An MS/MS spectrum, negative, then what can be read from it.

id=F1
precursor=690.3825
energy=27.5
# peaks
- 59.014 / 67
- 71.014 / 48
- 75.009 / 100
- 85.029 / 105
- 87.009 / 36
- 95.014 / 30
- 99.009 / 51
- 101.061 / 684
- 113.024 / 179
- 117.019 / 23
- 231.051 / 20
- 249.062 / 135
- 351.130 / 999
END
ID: Ranked ion formulas (unconfirmed): C30H61NO14P-, score 0.68. If C30H61NO14P-: fragment formulas: 249.062 C9H13O8-, 113.024 C5H5O3-, 101.061 C5H9O2-, 99.009 C4H3O3-, 85.029 C4H5O2-, 75.009 C2H3O3-, 71.014 C3H3O2-, 59.014 C2H3O2-. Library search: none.

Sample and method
Source given for the study: Oryza sativa
Acquired on: Q Exactive
Study: Reference metabolome of Oryza sativa, several tissues, redundant spectra removed
